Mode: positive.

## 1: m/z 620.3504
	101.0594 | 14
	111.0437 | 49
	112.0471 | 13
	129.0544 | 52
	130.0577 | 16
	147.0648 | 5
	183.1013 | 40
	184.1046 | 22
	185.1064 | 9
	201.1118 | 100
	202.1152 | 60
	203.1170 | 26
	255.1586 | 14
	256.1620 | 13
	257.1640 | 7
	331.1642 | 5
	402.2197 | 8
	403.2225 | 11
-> Tentatively (AA-BD)3 cyclic, O=C1CCCCC(=O)OCCCCOC(=O)CCCCC(=O)OCCCCOC(=O)CCCCC(=O)OCCCCO1 or a related isomer (C30H48O12, [M+NH4]+). What was isolated is the M+2 isotope of that ion. It comes off at 9.0 min.

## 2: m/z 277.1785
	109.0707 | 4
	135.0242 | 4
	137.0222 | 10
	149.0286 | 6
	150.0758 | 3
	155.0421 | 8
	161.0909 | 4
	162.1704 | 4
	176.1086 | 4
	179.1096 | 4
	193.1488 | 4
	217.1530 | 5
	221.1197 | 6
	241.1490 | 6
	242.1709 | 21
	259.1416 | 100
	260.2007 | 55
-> Tentative composition C17H25O3+. A better scan would help confirm this. Some main peaks are unassigned, so the spectrum may be mixed. It comes off at 9.1 min.

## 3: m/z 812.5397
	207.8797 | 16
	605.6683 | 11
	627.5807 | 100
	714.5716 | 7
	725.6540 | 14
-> Tentative composition C44H79NO10P+. Another ion of the same compound would help confirm this. It comes off at 5.8 min.

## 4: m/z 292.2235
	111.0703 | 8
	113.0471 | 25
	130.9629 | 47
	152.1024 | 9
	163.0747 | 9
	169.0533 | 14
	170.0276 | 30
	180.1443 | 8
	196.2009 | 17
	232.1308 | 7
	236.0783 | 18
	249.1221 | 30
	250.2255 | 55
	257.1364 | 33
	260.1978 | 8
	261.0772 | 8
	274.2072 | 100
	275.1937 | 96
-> Tentative composition C16H31NNaO2+. Another ion of the same compound would help confirm this. Some main peaks are unassigned, so the spectrum may be mixed. It comes off at 12.2 min.

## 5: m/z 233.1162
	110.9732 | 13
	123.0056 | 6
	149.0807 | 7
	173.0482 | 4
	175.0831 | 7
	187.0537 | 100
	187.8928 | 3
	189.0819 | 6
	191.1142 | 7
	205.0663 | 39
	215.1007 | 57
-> Ion formula C14H17O3+; adduct and structure open. A better scan would help confirm this. Some main peaks are unassigned, so the spectrum may be mixed. It comes off at 5.5 min.

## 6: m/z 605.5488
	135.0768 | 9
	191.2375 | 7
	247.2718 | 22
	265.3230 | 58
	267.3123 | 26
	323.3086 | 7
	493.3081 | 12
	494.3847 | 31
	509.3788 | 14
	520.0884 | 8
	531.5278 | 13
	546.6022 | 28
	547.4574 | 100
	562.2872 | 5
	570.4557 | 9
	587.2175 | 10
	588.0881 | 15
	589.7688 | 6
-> Ion formula C39H73O4+; adduct and structure open. A better scan would help confirm this. Some main peaks are unassigned, so the spectrum may be mixed. It comes off at 8.8 min.

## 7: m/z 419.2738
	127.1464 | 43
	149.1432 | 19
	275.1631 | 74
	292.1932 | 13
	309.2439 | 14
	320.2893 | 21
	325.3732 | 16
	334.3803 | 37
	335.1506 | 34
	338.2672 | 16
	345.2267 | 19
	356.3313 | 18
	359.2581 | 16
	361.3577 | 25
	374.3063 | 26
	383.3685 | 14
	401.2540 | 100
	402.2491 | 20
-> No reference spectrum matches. No formula scored well. Precursor loses NH3 to 402.2491. It comes off at 4.8 min.

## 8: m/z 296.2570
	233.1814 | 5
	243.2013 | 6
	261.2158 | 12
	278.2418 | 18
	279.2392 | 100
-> Ion formula C18H34NO2+; adduct and structure open. A better scan would help confirm this. Some main peaks are unassigned, so the spectrum may be mixed. It comes off at 6.8 min.

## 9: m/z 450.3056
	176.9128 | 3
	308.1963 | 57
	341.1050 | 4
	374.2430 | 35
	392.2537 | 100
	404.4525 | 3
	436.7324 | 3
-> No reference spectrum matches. No formula scored well. It comes off at 10.1 min.

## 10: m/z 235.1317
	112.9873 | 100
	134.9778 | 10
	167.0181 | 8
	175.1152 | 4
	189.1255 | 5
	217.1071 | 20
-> Ion formula C14H19O3+; adduct and structure open. A better scan would help confirm this. Some main peaks are unassigned, so the spectrum may be mixed. It comes off at 6.8 min.

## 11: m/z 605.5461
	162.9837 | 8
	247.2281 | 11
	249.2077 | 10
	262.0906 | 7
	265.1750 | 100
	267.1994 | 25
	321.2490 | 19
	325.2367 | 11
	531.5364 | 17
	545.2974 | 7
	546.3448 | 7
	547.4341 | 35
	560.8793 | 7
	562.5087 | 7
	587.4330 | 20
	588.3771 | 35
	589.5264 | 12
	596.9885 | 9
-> Ion formula C39H73O4+; adduct and structure open. A better scan would help confirm this. It comes off at 12.1 min.

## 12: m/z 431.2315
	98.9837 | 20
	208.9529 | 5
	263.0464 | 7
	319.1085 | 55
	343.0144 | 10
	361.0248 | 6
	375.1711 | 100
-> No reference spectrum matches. Candidate ion formulas, none certain: C25H36O4P+ 0.23. Precursor loses C4H8 to 375.1711. It comes off at 8.5 min.

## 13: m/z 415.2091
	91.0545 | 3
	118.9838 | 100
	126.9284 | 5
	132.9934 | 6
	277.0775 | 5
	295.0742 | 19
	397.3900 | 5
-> Tentative composition C24H31O6+. A better scan would help confirm this. Some main peaks are unassigned, so the spectrum may be mixed. It comes off at 8.4 min.

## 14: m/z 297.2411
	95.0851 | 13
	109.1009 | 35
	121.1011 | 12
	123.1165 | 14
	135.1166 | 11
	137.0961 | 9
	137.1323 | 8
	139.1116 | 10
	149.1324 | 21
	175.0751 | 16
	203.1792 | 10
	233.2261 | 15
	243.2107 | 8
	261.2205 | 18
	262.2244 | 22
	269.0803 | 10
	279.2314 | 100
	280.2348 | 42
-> C18H33O3+; most likely C18H32O3 as [M+H]+. No structure assigned. It comes off at 10.5 min.
Peaks:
- 95.0851 C7H11+
- 109.1009 C8H13+ (loss of C10H20O3)
- 121.1011 C9H13+ (loss of C9H20O3)
- 123.1165 C9H15+ (loss of C9H18O3)
- 135.1166 C10H15+ (loss of C8H18O3)
- 137.0961 C9H13O+ (loss of C9H20O2)
- 137.1323 C10H17+ (loss of C8H16O3)
- 139.1116 C9H15O+ (loss of C9H18O2)
- 149.1324 C11H17+ (loss of C7H16O3)
- 203.1792 C15H23+ (loss of C3H10O3)
- 233.2261 C17H29+ (loss of CH2O2 + H2O)
- 243.2107 C18H27+ (loss of 3 H2O)
- 261.2205 C18H29O+ (loss of 2 H2O)
- 279.2314 C18H31O2+ (loss of H2O)

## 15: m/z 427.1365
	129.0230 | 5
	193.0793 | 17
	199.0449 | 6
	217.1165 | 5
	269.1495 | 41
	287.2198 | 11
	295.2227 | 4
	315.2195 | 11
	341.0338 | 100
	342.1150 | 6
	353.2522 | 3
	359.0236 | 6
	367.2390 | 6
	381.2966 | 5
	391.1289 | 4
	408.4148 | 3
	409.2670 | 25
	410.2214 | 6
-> Tentative composition C23H23O8+. A better scan would help confirm this. Some main peaks are unassigned, so the spectrum may be mixed. It comes off at 11.3 min.

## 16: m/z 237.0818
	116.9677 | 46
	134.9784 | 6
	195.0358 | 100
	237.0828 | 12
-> Reads as calcium adduct ion (CaC8H21O3S+). It comes off at 11.9 min.

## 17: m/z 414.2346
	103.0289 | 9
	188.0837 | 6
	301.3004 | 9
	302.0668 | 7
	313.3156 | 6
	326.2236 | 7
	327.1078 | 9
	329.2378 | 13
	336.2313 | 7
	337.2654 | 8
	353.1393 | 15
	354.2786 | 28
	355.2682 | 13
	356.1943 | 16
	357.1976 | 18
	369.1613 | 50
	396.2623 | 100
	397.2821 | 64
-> Ion formula C21H33N3NaO4+; adduct and structure open. Another ion of the same compound would help confirm this. It comes off at 10.5 min.

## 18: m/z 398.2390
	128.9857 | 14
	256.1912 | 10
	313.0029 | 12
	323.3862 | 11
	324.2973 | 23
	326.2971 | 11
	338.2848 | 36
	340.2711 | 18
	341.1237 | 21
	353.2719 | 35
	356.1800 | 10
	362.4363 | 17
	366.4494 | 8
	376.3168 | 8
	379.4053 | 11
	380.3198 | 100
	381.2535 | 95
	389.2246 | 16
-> Tentative composition C21H33N3NaO3+. Another ion of the same compound would help confirm this. It comes off at 9.2 min.

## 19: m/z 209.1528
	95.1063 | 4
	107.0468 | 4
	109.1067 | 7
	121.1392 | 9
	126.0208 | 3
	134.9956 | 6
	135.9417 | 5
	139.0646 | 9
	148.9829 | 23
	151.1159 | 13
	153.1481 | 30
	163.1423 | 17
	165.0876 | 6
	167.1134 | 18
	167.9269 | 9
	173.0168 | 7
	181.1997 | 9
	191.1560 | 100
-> Tentative composition C13H21O2+. A better scan would help confirm this. Some main peaks are unassigned, so the spectrum may be mixed. It comes off at 9.7 min.

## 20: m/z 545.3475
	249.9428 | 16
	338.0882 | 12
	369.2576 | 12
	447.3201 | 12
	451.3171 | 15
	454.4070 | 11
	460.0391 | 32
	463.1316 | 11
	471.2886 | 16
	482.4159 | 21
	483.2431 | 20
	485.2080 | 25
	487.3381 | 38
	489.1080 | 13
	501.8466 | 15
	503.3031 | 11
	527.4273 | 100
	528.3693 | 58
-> Tentative composition C31H50N2O4P+. Another ion of the same compound would help confirm this. Some main peaks are unassigned, so the spectrum may be mixed. It comes off at 12.3 min.

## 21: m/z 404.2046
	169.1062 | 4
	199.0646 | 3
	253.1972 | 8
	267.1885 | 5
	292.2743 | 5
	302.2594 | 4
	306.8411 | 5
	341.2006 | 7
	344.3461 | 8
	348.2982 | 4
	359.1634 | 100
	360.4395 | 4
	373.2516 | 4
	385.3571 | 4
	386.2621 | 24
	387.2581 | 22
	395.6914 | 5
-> Ion formula C22H30NO6+; adduct and structure open. A better scan would help confirm this. Some main peaks are unassigned, so the spectrum may be mixed. It comes off at 6.2 min.

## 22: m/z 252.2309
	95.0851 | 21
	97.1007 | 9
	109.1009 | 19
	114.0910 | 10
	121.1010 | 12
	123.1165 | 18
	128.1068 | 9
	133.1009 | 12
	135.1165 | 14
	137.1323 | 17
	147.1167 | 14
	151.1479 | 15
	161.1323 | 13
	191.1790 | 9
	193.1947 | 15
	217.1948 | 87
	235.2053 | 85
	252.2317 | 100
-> C16H30NO+; most likely C16H29NO as [M+H]+. No structure assigned. Likely class: Fatty Acyls. It comes off at 8.5 min.
Peaks:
- 95.0851 C7H11+ (loss of C9H19NO)
- 97.1007 C7H13+ (loss of C9H17NO)
- 109.1009 C8H13+ (loss of C8H17NO)
- 114.0910 C6H12NO+ (loss of C10H18)
- 121.1010 C9H13+ (loss of C7H17NO)
- 123.1165 C9H15+ (loss of C7H15NO)
- 128.1068 C7H14NO+ (loss of C9H16)
- 133.1009 C10H13+ (loss of C6H17NO)
- 135.1165 C10H15+ (loss of C6H15NO)
- 137.1323 C10H17+ (loss of C6H13NO)
- 151.1479 C11H19+ (loss of C5H11NO)
- 191.1790 C14H23+ (loss of C2H7NO)
- 193.1947 C14H25+ (loss of C2H5NO)
- 217.1948 C16H25+ (loss of H2O + NH3)
- 235.2053 C16H27O+ (loss of NH3)
- 252.2317 C16H30NO+ precursor

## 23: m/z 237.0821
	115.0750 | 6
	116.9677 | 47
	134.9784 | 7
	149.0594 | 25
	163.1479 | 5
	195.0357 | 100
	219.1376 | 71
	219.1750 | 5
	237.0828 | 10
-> Reads as calcium adduct ion (CaC8H21O3S+). It comes off at 6.2 min.

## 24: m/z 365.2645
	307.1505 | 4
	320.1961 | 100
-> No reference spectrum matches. No formula scored well. It comes off at 4.9 min.

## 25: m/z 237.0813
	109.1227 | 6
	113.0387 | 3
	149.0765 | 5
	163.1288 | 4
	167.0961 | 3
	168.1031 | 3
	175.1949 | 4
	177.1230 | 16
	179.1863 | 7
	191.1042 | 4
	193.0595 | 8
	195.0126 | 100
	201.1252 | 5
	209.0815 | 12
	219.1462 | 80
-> Reads as calcium adduct ion (CaC8H21O3S+). A better scan would help confirm this. It comes off at 7.6 min.

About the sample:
Source: Homo sapiens
Instrument: LTQ Orbitrap Velos
Treatment: mock infection
Material: Calu-3 2B4 cells
Method: lipidomics, positive mode
Time: 12 hours
Data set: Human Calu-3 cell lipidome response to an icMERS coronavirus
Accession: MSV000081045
